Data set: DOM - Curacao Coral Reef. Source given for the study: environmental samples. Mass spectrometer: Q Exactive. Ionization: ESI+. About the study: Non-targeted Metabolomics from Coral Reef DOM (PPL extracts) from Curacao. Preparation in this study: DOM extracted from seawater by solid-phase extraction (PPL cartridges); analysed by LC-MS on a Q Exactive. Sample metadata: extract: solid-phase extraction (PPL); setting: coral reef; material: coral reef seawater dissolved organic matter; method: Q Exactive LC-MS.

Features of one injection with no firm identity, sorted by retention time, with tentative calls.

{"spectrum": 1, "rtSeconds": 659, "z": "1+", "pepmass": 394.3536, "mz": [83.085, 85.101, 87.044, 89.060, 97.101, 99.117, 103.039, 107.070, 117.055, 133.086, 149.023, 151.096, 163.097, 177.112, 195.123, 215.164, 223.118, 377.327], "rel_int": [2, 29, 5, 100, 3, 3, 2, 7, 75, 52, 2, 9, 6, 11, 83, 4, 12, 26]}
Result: Neutral losses: NH3 to 377.327. Small ions: 163.097 C7H15O4+, 151.096 C6H15O4+, 133.086 C6H13O3+, 117.055 C5H9O3+, 107.070 C4H11O3+, 89.060 C4H9O2+, 87.044 C4H7O2+, 85.101 C6H13+. Possible markers: 133.086 (polyethylene glycol unit), 89.060 (polyethylene glycol unit).

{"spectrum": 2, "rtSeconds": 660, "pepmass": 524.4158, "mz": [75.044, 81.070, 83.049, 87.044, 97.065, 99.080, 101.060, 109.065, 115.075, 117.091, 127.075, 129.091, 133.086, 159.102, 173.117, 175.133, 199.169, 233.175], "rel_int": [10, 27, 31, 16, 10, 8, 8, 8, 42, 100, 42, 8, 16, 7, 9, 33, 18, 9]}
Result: Formula candidates: C27H58NO8+ 0.70. Top candidate: [M+NH4]+ of C27H54O8. Under C27H58NO8+: main product ions: 233.175 C12H25O4+, 199.169 C12H23O2+, 175.133 C9H19O3+, 173.117 C9H17O3+, 159.102 C8H15O3+, 129.091 C7H13O2+, 127.075 C7H11O2+, 117.091 C6H13O2+, 115.075 C6H11O2+, 109.065 C7H9O+, 101.060 C5H9O2+, 99.080 C6H11O+, 97.065 C6H9O+, 87.044 C4H7O2+, 83.049 C5H7O+, 81.070 C6H9+, 75.044 C3H7O2+.

{"spectrum": 3, "rtSeconds": 661, "pepmass": 548.4160, "mz": [75.044, 91.054, 93.070, 95.086, 109.101, 111.117, 115.075, 117.091, 119.086, 121.101, 133.086, 137.096, 155.106, 157.122, 173.118, 175.133, 265.217, 267.180], "rel_int": [8, 12, 23, 16, 11, 40, 18, 31, 100, 12, 13, 36, 11, 13, 5, 8, 21, 8], "assignment": ["C3H7O2+", "C7H7+", "C7H9+", "C7H11+", "C8H13+", "C8H15+", "C6H11O2+", "C6H13O2+", "C9H11+", "C9H13+", "", "C9H13O+", "C9H15O2+", "C9H17O2+", "C9H17O3+", "C9H19O3+", "C17H29O2+", "C12H27O6+"]}
Result: C29H58NO8+; most likely C29H54O8 as [M+NH4]+. No structure assigned.

{"spectrum": 4, "rtSeconds": 662, "z": "1+", "pepmass": 496.4211, "mz": [83.086, 85.065, 85.101, 87.044, 89.060, 103.039, 103.075, 115.075, 117.055, 117.091, 131.070, 133.086, 147.065, 159.102, 177.112, 283.175, 297.154, 479.395], "rel_int": [7, 11, 43, 12, 100, 33, 10, 16, 11, 10, 8, 70, 6, 22, 21, 28, 6, 30], "assignment": ["C6H11+", "C5H9O+", "C6H13+", "C4H7O2+", "", "C4H7O3+", "C5H11O2+", "C6H11O2+", "C5H9O3+", "C6H13O2+", "C6H11O3+", "", "C6H11O4+", "C8H15O3+", "", "C12H27O7+", "", "C26H55O7+ (NH3 lost)"]}
Result: C26H58NO7+; most likely C26H54O7 as [M+NH4]+. No structure assigned. This scan alone may not settle the call.
Possible structures for C26H54O7 [M+NH4]+ (probability): CCCCCCCCOCC(C)OCC(C)OCC(C)OCC(C)OCC(C)OCC(C)O (in silico) (0.11); CCCCCCCCOC(C)COC(C)COC(C)COC(C)COC(C)COC(C)CO (0.05); other (0.84)

{"spectrum": 5, "rtSeconds": 662, "z": "1+", "pepmass": 510.4000, "mz": [85.065, 87.044, 89.060, 95.086, 97.065, 99.081, 103.075, 113.060, 115.075, 117.054, 117.091, 133.086, 159.102, 175.133, 185.133, 205.107, 245.139, 283.176], "rel_int": [45, 12, 22, 11, 13, 12, 12, 17, 39, 18, 31, 17, 100, 12, 31, 13, 16, 11], "assignment": ["C5H9O+", "C4H7O2+", "C4H9O2+", "C7H11+", "C6H9O+", "C6H11O+", "C5H11O2+", "C6H9O2+", "C6H11O2+", "C5H9O3+", "C6H13O2+", "C6H13O3+", "C8H15O3+", "C9H19O3+", "C14H17+", "C9H17O5+", "C12H21O5+", "C12H27O7+"]}
Result: C26H56NO8+; most likely C26H52O8 as [M+NH4]+. No structure assigned. This scan alone may not settle the call.
Possible structures for C26H52O8 [M+NH4]+ (probability): CCCCCCCCCCCCCOCCOCCOCCOCCOCCOCC(=O)OC (0.13); CCCCCCCCCCCCOCCOCCOCCOCCOCCOCCC(=O)OC (0.03); other (0.84)

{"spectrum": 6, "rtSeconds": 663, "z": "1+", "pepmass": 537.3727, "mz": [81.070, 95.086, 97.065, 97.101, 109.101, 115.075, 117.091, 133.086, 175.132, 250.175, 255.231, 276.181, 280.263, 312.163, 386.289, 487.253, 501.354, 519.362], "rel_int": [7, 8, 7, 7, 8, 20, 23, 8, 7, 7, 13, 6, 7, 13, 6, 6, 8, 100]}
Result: Neutral losses: H2O to 519.362. Formula candidates: C30H53N2O4S+ 0.66. Top candidate: [M+H]+ of C30H52N2O4S. Under C30H53N2O4S+: assigned ions: 519.362 C30H51N2O3S+, 312.163 C16H26NO3S+, 280.263 C18H34NO+, 255.231 C16H31O2+, 175.132 C9H19O3+, 117.091 C6H13O2+, 115.075 C6H11O2+, 109.101 C8H13+, 97.101 C7H13+, 97.065 C6H9O+, 95.086 C7H11+, 81.070 C6H9+.

{"spectrum": 7, "rtSeconds": 665, "z": "1+", "pepmass": 628.4634, "mz": [83.086, 85.101, 87.044, 89.060, 97.101, 99.117, 111.117, 117.055, 117.091, 133.086, 161.081, 177.112, 213.221, 249.133, 257.247, 301.274, 628.464], "rel_int": [1, 11, 2, 23, 2, 1, 2, 100, 5, 7, 10, 3, 1, 1, 4, 2, 9], "assignment": ["", "C6H13+", "", "C4H9O2+", "", "", "", "C5H9O3+", "C6H13O2+", "C6H13O3+", "C7H13O4+", "", "", "", "", "", "C31H66NO11+ (precursor)"]}
Result: Tentatively CCCCCCCCCCCCOCCOCCOCCOCCOCCOCCOCCOCCOCC(=O)OC or a related isomer (C31H62O11, [M+NH4]+). Class: Carboxylic acids and derivatives.
Possible structures for C31H62O11 [M+NH4]+ (probability): CCCCCCCCCCCCOCCOCCOCCOCCOCCOCCOCCOCCOCC(=O)OC (0.65); other (0.35)

{"spectrum": 8, "rtSeconds": 666, "z": "1+", "pepmass": 584.4370, "mz": [85.101, 87.044, 89.060, 97.101, 99.117, 103.075, 111.117, 117.055, 117.091, 133.086, 161.081, 177.112, 213.221, 249.133, 257.248, 301.274, 399.222, 584.441], "rel_int": [10, 2, 23, 3, 2, 2, 2, 100, 4, 7, 11, 3, 1, 1, 3, 2, 2, 8], "assignment": ["C6H13+", "", "C4H9O2+", "", "", "", "", "C5H9O3+", "C6H13O2+", "C6H13O3+", "C7H13O4+", "", "", "", "", "", "", "C29H62NO10+ (precursor)"]}
Result: Tentatively CCCCCCCCCCCCOCCOCCOCCOCCOCCOCCOCCOCC(=O)OC or a related isomer (C29H58O10, [M+NH4]+). Class: Carboxylic acids and derivatives.
Possible structures for C29H58O10 [M+NH4]+ (probability): CCCCCCCCCCCCOCCOCCOCCOCCOCCOCCOCCOCC(=O)OC (0.61); other (0.39)

{"spectrum": 9, "rtSeconds": 666, "z": "1+", "pepmass": 680.4802, "mz": [81.070, 83.049, 97.065, 104.983, 115.075, 117.091, 119.085, 127.075, 141.090, 147.117, 175.133, 327.078, 383.141, 439.203, 495.266, 551.328, 607.391, 663.454], "rel_int": [2, 5, 2, 2, 3, 4, 2, 6, 2, 1, 2, 11, 32, 56, 100, 48, 49, 28], "assignment": ["", "C5H7O+", "", "", "", "", "", "", "", "", "", "C18H16O4P+", "C22H24O4P+", "C26H32O4P+", "C30H40O4P+ (C12H27N lost)", "C34H48O4P+ (C8H19N lost)", "C38H56O4P+ (C4H11N lost)", "C42H64O4P+ (NH3 lost)"]}
Result: [M+NH4]+ of C42H63O4P, probably Tris(2,4-di-tert-butylphenyl)phosphate, CC(C)(C)c1ccc(OP(=O)(Oc2ccc(C(C)(C)C)cc2C(C)(C)C)Oc2ccc(C(C)(C)C)cc2C(C)(C)C)c(C(C)(C)C)c1. Class: Organic phosphoric acids and derivatives.
Possible structures for C42H63O4P [M+NH4]+ (probability): Tris(2,4-di-tert-butylphenyl)phosphate, CC(C)(C)c1ccc(OP(=O)(Oc2ccc(C(C)(C)C)cc2C(C)(C)C)Oc2ccc(C(C)(C)C)cc2C(C)(C)C)c(C(C)(C)C)c1 (0.83); other (0.17)

{"spectrum": 10, "rtSeconds": 667, "z": "1+", "pepmass": 540.4106, "mz": [85.101, 87.044, 89.060, 97.101, 99.117, 103.075, 111.117, 117.055, 117.091, 133.086, 161.081, 177.112, 249.133, 257.248, 301.274, 355.197, 418.996, 540.411], "rel_int": [10, 2, 21, 2, 1, 2, 2, 100, 3, 8, 11, 3, 2, 4, 2, 3, 1, 9], "assignment": ["C6H13+", "", "C4H9O2+", "", "", "", "", "C5H9O3+", "", "C6H13O3+", "C7H13O4+", "", "", "", "", "", "", "C27H58NO9+ (precursor)"]}
Result: Likely CCCCCCCCCCCCOCCOCCOCCOCCOCCOCCOCC(=O)OC or a close isomer (C27H54O9, [M+NH4]+). Class: Carboxylic acids and derivatives.
Possible structures for C27H54O9 [M+NH4]+ (probability): CCCCCCCCCCCCOCCOCCOCCOCCOCCOCCOCC(=O)OC (0.74); other (0.26)

{"spectrum": 11, "rtSeconds": 670, "z": "1+", "pepmass": 452.3581, "mz": [85.101, 87.044, 89.060, 97.101, 99.117, 103.039, 103.075, 111.117, 117.055, 121.086, 133.086, 161.081, 207.123, 257.247, 267.144, 301.274, 435.329, 452.356], "rel_int": [10, 2, 17, 2, 1, 2, 6, 1, 100, 1, 7, 9, 1, 3, 8, 1, 1, 3], "assignment": ["C6H13+", "", "C4H9O2+", "", "", "", "C5H11O2+", "", "C5H9O3+", "", "C6H13O3+", "C7H13O4+", "", "", "C11H23O7+ (C12H27N lost)", "", "", "C23H50NO7+ (precursor)"]}
Result: Tentatively CCCCCCCCCCCCOCCOCCOCCOCCOCC(=O)OC or a related isomer (C23H46O7, [M+NH4]+). Class: Carboxylic acids and derivatives.
Possible structures for C23H46O7 [M+NH4]+ (probability): CCCCCCCCCCCCOCCOCCOCCOCCOCC(=O)OC (0.61); other (0.39)

{"spectrum": 12, "rtSeconds": 670, "z": "1+", "pepmass": 333.2999, "mz": [83.086, 85.101, 89.060, 91.054, 92.058, 95.085, 97.101, 99.117, 107.070, 119.085, 133.086, 135.081, 151.096, 240.268, 241.272, 333.300], "rel_int": [3, 18, 100, 4, 1, 1, 2, 2, 5, 2, 18, 1, 35, 1, 2, 1], "assignment": ["", "C6H13+", "", "C7H7+", "", "", "", "", "C4H11O3+", "", "", "", "C6H15O4+ (C13H26 lost)", "", "", "C19H41O4+ (precursor)"]}
Result: Tentatively 2-[2-(2-tridecoxyethoxy)ethoxy]ethanol, CCCCCCCCCCCCCOCCOCCOCCO or a related isomer (C19H40O4, [M+H]+). Class: Organooxygen compounds.
Possible structures for C19H40O4 [M+H]+ (probability): 2-[2-(2-tridecoxyethoxy)ethoxy]ethanol, CCCCCCCCCCCCCOCCOCCOCCO (0.63); 2-[2-[2-(11-methyldodecoxy)ethoxy]ethoxy]ethanol, CC(C)CCCCCCCCCCOCCOCCOCCO (0.04); other (0.33)

{"spectrum": 13, "rtSeconds": 671, "z": "1+", "pepmass": 408.3323, "mz": [85.101, 87.044, 89.060, 103.039, 103.075, 117.055, 133.086, 135.065, 147.101, 161.081, 163.097, 179.091, 191.091, 223.118, 257.248, 391.304], "rel_int": [7, 4, 14, 2, 3, 100, 2, 1, 3, 3, 6, 1, 2, 16, 4, 2], "assignment": ["C6H13+", "C4H7O2+", "", "", "", "C5H9O3+", "", "", "", "", "C7H15O4+", "", "", "C9H19O6+ (C12H27N lost)", "", ""]}
Result: Likely methyl 2-[2-[2-(2-dodecoxyethoxy)ethoxy]ethoxy]acetate, CCCCCCCCCCCCOCCOCCOCCOCC(=O)OC or a close isomer (C21H42O6, [M+NH4]+). Class: Carboxylic acids and derivatives.
Possible structures for C21H42O6 [M+NH4]+ (probability): methyl 2-[2-[2-(2-dodecoxyethoxy)ethoxy]ethoxy]acetate, CCCCCCCCCCCCOCCOCCOCCOCC(=O)OC (0.73); other (0.27)

{"spectrum": 14, "rtSeconds": 673, "z": "1+", "pepmass": 606.4579, "mz": [75.044, 91.054, 93.070, 95.086, 109.101, 111.117, 115.075, 117.091, 119.086, 121.101, 133.086, 137.096, 157.122, 175.133, 191.128, 215.165, 265.217, 323.257], "rel_int": [13, 13, 13, 11, 9, 22, 20, 31, 100, 9, 12, 25, 8, 8, 7, 8, 12, 8], "assignment": ["C3H7O2+", "C7H7+", "C7H9+", "C7H11+", "C8H13+", "C8H15+", "C6H11O2+", "C6H13O2+", "C9H11+", "C9H13+", "", "C9H13O+", "C9H17O2+", "C9H19O3+", "C9H19O4+", "C12H23O3+", "C17H29O2+", "C20H35O3+"]}
Result: C32H64NO9+; most likely C32H60O9 as [M+NH4]+. No structure assigned.

{"spectrum": 15, "rtSeconds": 675, "z": "1+", "pepmass": 422.3477, "mz": [85.101, 87.044, 89.060, 95.086, 99.044, 101.060, 103.039, 103.075, 117.055, 127.112, 131.070, 133.086, 149.023, 163.096, 191.091, 195.123, 223.117, 237.133], "rel_int": [16, 20, 20, 5, 5, 4, 22, 4, 100, 4, 23, 7, 15, 14, 6, 8, 22, 5], "assignment": ["C6H13+", "C4H7O2+", "", "C7H11+", "C5H7O2+", "C5H9O2+", "C4H7O3+", "C5H11O2+", "C5H9O3+", "C8H15O+", "C6H11O3+", "", "", "C7H15O4+", "C8H15O5+", "C8H19O5+", "C9H19O6+ (C13H29N lost)", "C10H21O6+ (C12H27N lost)"]}
Result: Tentatively methyl 2-[2-[2-(2-tridecoxyethoxy)ethoxy]ethoxy]acetate, CCCCCCCCCCCCCOCCOCCOCCOCC(=O)OC or a related isomer (C22H44O6, [M+NH4]+).
Possible structures for C22H44O6 [M+NH4]+ (probability): methyl 2-[2-[2-(2-tridecoxyethoxy)ethoxy]ethoxy]acetate, CCCCCCCCCCCCCOCCOCCOCCOCC(=O)OC (0.59); other (0.41)
